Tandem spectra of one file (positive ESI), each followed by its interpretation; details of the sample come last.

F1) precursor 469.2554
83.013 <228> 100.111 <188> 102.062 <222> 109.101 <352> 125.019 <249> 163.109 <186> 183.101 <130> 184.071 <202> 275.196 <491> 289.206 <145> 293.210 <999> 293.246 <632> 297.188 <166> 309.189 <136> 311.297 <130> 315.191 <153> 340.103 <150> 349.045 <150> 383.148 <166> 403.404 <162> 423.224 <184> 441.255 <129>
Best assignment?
Small ions: 109.101 C8H13+, 100.111 C6H14N+, 83.013 C4H3O2+.

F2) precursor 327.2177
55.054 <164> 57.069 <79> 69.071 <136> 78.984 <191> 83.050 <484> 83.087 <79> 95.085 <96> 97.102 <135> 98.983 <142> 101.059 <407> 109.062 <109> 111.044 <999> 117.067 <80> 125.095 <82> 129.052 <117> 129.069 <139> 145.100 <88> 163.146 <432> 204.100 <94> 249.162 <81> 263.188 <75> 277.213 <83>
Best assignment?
Ion formula probably C18H31O5+. (p = 0.54).
Assigned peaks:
145.100 C11H13+
129.069 C10H9+
111.044 C6H7O2+
101.059 C5H9O2+
97.102 C7H13+
95.085 C7H11+
83.050 C5H7O+
57.069 C4H9+
55.054 C4H7+

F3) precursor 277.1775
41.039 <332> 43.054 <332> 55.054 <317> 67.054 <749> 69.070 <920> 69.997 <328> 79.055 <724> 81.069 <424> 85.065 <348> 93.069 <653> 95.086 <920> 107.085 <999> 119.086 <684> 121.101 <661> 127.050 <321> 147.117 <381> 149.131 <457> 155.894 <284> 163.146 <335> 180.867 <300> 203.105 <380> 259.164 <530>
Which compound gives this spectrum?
Small ions: 121.101 C9H13+, 107.085 C8H11+, 95.086 C7H11+, 81.069 C6H9+, 79.055 C6H7+, 69.070 C5H9+, 67.054 C5H7+, 55.054 C4H7+, 43.054 C3H7+, 41.039 C3H5+. Tentative formulas, best first: C12H25N2O5+ (score 0.14, explains 83%).

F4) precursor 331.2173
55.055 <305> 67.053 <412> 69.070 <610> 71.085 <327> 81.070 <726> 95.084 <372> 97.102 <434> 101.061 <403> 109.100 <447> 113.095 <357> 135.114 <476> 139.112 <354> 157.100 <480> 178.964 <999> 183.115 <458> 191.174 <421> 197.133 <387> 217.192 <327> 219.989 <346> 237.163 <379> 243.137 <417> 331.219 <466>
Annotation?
Small ions: 139.112 C9H15O+, 97.102 C7H13+, 81.070 C6H9+, 71.085 C5H11+, 69.070 C5H9+, 55.055 C4H7+.

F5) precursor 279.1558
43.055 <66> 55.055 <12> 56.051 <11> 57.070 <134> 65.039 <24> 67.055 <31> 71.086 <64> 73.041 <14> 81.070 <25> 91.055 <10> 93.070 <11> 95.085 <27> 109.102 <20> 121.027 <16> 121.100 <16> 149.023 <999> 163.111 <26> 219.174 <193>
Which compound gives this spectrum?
Small ions: 71.086 C5H11+, 57.070 C4H9+, 43.055 C3H7+.

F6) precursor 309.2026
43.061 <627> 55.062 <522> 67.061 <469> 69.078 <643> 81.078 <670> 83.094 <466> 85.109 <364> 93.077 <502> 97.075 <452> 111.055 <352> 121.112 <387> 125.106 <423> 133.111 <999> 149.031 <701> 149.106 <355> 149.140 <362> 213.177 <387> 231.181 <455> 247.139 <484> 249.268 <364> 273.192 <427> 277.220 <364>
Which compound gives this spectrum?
Small ions: 149.140 C5H17N4O+.

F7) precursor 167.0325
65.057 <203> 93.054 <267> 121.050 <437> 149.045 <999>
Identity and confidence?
Reads as siloxane background ion. (p = 0.95).

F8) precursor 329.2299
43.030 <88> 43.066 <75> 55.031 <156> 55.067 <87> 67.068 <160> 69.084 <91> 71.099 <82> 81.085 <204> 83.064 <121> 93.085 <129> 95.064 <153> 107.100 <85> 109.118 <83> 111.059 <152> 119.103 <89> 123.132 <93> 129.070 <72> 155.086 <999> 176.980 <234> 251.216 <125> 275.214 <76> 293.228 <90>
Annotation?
Small ions: 155.086 C12H11+, 129.070 C10H9+.

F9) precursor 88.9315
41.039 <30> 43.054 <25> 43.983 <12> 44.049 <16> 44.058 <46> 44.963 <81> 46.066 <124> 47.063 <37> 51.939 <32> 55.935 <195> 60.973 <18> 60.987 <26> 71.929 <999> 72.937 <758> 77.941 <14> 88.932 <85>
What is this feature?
Reads as inorganic or metal-containing ion. (p = 0.80).

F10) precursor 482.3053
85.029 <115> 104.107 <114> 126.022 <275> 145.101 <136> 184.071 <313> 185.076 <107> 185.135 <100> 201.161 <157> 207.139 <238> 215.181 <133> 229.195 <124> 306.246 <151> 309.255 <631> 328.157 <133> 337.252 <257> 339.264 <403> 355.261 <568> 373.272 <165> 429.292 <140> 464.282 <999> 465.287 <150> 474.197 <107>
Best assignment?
Small ions: 145.101 C11H13+, 104.107 C5H14NO+, 85.029 C4H5O2+.

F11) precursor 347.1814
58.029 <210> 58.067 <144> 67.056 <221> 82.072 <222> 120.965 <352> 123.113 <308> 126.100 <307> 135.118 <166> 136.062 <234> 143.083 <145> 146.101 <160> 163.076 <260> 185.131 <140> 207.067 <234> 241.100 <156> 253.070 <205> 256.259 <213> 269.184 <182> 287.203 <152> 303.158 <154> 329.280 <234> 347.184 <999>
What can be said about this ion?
Small ions: 58.029 C2H4NO+.

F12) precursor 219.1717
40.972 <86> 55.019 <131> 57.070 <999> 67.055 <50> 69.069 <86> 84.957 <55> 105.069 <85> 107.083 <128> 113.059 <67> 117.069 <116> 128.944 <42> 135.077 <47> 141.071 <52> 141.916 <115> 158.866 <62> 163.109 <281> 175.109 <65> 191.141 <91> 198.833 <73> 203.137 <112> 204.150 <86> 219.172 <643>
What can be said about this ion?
Mass differences fit C4H8 to 163.109. Small ions: 69.069 C5H9+, 57.070 C4H9+, 55.019 C3H3O+.

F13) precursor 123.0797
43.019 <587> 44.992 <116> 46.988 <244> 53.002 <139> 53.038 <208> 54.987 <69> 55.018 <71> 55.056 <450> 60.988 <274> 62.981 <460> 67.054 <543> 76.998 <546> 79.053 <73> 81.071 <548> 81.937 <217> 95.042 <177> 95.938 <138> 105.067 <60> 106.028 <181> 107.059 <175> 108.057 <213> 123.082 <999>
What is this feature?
Ion formula probably C8H11O+.

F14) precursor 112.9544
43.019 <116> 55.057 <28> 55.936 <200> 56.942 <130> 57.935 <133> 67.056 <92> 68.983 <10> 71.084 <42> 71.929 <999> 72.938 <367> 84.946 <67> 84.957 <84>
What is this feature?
Reads as inorganic or metal-containing ion. (p = 0.80).

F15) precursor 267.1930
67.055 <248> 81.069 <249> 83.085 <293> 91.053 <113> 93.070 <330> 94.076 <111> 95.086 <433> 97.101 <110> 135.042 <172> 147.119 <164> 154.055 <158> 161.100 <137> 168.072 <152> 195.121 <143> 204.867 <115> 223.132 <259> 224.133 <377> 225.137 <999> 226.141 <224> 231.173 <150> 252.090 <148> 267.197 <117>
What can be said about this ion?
Small ions: 97.101 C7H13+, 83.085 C6H11+, 67.055 C5H7+.

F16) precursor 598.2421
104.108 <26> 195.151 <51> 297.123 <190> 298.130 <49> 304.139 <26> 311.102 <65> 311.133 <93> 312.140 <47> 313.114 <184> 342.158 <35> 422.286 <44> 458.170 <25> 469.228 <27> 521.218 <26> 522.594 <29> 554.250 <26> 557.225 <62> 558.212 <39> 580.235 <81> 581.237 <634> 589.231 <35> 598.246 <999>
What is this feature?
Tentative formulas, best first: C27H40N3O10S+ (score 0.13, explains 86%).

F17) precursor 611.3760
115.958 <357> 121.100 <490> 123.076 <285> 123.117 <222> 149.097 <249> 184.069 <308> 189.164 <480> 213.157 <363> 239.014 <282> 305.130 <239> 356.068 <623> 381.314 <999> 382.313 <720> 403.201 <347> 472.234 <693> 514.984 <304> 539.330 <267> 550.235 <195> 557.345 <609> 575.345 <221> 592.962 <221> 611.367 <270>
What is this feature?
Mass differences fit 3 H2O to 557.345. Small ions: 149.097 C10H13O+, 123.117 C9H15+.

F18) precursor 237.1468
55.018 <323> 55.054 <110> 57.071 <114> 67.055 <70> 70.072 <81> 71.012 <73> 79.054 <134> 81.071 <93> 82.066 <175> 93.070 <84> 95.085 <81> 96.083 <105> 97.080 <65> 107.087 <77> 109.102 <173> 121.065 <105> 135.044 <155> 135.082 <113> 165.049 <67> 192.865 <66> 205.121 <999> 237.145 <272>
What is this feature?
Ion formula probably C14H21O3+. This spectrum alone may not be enough to confirm it. (p = 0.79).
Assigned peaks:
205.121 C13H17O2+ loss of CH4O
135.044 C8H7O2+
121.065 C8H9O+
109.102 C8H13+
95.085 C7H11+
93.070 C7H9+
81.071 C6H9+
79.054 C6H7+
71.012 C3H3O2+
67.055 C5H7+
57.071 C4H9+
55.054 C4H7+
55.018 C3H3O+

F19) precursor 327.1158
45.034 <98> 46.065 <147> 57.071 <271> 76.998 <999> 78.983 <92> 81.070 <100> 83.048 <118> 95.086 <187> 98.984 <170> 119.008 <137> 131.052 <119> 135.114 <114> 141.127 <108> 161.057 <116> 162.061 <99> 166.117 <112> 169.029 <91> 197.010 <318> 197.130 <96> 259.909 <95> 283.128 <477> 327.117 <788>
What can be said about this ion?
Small ions: 95.086 C7H11+, 81.070 C6H9+, 57.071 C4H9+, 46.065 C2H8N+, 45.034 C2H5O+.

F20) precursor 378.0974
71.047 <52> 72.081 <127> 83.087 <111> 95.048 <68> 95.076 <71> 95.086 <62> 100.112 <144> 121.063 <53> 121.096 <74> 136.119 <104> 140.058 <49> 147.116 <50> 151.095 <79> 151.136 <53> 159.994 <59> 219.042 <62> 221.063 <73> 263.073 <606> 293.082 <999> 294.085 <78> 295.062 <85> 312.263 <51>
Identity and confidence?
Small ions: 121.096 C4H13N2O2+, 100.112 C6H14N+, 95.086 C7H11+, 83.087 C6H11+, 72.081 C4H10N+. Tentative formulas, best first: C13H20N3O8S+ (score 0.13, explains 88%).

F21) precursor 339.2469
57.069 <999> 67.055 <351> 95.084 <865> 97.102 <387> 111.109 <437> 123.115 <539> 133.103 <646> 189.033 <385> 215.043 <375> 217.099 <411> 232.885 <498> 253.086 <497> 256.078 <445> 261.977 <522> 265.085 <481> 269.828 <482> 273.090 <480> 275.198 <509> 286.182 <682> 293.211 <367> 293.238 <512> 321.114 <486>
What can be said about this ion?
Small ions: 97.102 C7H13+, 67.055 C5H7+, 57.069 C4H9+.

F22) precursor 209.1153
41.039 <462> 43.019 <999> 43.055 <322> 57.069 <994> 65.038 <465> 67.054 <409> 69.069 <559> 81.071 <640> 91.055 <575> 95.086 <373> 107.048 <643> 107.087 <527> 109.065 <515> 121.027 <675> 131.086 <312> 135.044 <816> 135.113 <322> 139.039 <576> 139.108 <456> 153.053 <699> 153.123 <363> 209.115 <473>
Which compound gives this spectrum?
Ion formula probably C10H18NaO3+. (p = 0.66).
Assigned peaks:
209.115 precursor
131.086 C10H11+ loss of H7NaO3
121.027 C5H6NaO2+ loss of C5H12O
109.065 C7H9O+
107.048 C5H8NaO+
95.086 C7H11+
91.055 C7H7+
69.069 C5H9+
67.054 C5H7+
65.038 C5H5+
57.069 C4H9+
43.055 C3H7+
43.019 C2H3O+
41.039 C3H5+

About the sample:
Species: Homo sapiens
MS platform: 6545 Q-TOF LC/MS
Title: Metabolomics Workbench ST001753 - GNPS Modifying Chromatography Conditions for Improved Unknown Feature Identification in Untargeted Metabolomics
